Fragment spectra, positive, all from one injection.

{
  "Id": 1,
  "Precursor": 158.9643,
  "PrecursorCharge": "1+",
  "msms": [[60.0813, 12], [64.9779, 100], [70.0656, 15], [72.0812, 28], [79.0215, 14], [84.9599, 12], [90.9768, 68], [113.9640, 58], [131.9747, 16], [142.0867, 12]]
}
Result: Likely inorganic or metal-containing ion. A better scan would help confirm this. Observed at 0.3 min.

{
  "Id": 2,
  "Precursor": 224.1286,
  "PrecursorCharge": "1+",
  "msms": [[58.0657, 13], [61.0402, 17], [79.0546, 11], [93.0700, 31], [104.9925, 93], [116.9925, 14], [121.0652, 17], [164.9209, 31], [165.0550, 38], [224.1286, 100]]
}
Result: Best ion formula, uncertain: C12H18NO3+. Observed at 0.3 min.

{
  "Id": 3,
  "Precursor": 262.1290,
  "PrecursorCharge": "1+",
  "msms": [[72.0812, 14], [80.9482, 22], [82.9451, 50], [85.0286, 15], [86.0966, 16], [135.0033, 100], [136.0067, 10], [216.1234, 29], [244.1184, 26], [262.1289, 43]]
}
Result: Best ion formula, uncertain: C11H20NO6+. Some main peaks are unassigned, so the spectrum may be mixed. Observed at 0.3 min.

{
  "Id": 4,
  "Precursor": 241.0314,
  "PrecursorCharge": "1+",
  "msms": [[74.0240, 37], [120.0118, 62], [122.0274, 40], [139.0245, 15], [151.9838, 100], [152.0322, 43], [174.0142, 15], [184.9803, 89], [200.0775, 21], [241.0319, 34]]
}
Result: Likely Cystine, NC(CSSCC(N)C(=O)O)C(=O)O (C6H12N2O4S2, [M+H]+). Class: Carboxylic acids and derivatives. Observed at 0.4 min.
Possible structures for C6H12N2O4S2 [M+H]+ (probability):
  Cystine, NC(CSSCC(N)C(=O)O)C(=O)O: 0.87
  not listed: 0.13
Peaks:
  74.0240 C2H4NO2+ loss of C4H9NO2S2
  120.0118 C3H6NO2S+ loss of C3H7NO2S
  122.0274 C3H8NO2S+ loss of C3H5NO2S
  139.0245 C4H11OS2+ loss of C2H2N2O3
  151.9838 C3H6NO2S2+ loss of C3H7NO2
  241.0319 C6H13N2O4S2+ (precursor)

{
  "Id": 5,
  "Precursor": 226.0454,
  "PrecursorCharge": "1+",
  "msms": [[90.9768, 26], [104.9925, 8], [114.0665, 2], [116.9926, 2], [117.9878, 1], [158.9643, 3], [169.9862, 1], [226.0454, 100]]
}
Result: Likely inorganic or metal-containing ion. Observed at 0.4 min.

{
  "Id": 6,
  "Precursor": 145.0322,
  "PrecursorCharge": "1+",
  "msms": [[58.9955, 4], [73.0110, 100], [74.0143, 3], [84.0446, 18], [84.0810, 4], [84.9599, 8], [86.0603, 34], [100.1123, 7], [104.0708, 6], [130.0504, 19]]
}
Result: Composition C6H9O2S+; not identified further. A better scan would help confirm this. Observed at 0.4 min.
Possible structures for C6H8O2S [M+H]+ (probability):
  O=C1CCSCCC1=O (in silico): 0.06
  prop-2-enylsulfanyl prop-2-enoate, C=CCSOC(=O)C=C: 0.04
  not listed: 0.90
Peaks:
  73.0110 C3H5S+ loss of C3H4O2

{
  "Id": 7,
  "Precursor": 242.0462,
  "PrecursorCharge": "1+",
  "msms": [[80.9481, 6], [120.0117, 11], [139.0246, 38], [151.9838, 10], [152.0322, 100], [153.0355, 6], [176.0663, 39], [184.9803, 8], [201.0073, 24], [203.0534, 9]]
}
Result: Likely formula C8H13NO4S ([M+Na]+, ion C8H13NNaO4S+). Class: Carboxylic acids and derivatives. Observed at 0.4 min.
Possible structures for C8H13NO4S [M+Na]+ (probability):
  N-acetylalliin, C=CCS(=O)CC(NC(C)=O)C(=O)O: 0.12
  not listed: 0.88
Peaks:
  120.0117 C3H6NO2S+ loss of C5H7NaO2
  152.0322 C5H7NNaO3+ loss of C3H6OS

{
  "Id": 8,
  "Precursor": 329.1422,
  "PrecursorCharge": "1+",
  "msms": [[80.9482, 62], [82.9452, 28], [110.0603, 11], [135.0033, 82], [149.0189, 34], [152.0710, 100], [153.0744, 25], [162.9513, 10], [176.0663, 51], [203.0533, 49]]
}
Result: By mass alone: 110.0603 C6H8NO+. Observed at 0.4 min.

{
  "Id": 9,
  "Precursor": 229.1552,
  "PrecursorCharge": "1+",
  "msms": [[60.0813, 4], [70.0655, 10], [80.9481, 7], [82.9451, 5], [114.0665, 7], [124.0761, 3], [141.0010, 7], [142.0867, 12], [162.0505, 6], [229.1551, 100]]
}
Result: Composition C11H21N2O3+; not identified further. A better scan would help confirm this. Observed at 0.4 min.

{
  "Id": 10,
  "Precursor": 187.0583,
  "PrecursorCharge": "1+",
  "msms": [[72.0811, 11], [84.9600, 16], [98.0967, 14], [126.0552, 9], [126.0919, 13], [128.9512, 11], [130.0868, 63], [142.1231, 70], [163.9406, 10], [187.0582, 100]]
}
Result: Best ion formula, uncertain: C6H12NaO5+. Another ion of the same compound would help confirm this. Some main peaks are unassigned, so the spectrum may be mixed. Observed at 0.4 min.

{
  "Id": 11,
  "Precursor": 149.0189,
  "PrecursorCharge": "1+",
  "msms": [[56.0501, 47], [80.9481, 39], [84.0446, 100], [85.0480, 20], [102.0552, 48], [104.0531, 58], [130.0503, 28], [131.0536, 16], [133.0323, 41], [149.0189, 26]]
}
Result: Not annotated. Observed at 0.4 min.

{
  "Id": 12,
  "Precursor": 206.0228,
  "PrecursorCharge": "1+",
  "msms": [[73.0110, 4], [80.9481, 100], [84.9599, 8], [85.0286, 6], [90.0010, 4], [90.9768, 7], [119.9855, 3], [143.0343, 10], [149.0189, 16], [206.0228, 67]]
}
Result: By mass alone: 143.0343 C6H7O4+, 85.0286 C4H5O2+. Observed at 0.5 min.

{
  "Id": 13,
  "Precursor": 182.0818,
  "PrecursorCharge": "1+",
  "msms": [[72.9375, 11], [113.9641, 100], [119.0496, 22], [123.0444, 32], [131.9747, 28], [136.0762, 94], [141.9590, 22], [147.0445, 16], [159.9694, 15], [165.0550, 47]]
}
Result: Composition C9H12NO3+; not identified further. Class: Carboxylic acids and derivatives. Observed at 0.5 min.
Peaks:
  119.0496 C8H7O+ loss of CH5NO2
  123.0444 C7H7O2+ loss of C2H5NO
  136.0762 C8H10NO+ loss of CH2O2
  147.0445 C9H7O2+ loss of H2O + NH3
  165.0550 C9H9O3+ loss of NH3

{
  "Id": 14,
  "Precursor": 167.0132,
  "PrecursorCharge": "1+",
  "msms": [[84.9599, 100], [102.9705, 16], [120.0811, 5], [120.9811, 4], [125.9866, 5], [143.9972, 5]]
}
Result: Likely inorganic or metal-containing ion. Observed at 0.5 min.

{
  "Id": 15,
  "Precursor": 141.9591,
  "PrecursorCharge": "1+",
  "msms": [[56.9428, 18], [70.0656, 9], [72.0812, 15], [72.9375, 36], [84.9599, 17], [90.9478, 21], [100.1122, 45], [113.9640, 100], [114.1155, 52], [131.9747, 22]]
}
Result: Likely inorganic or metal-containing ion. Observed at 0.5 min.

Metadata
Species: Homo sapiens
MS platform: Q Exactive
Sample: material: serum
Dataset: U19 T1000 Serum Untargeted Metabolomics
Tags: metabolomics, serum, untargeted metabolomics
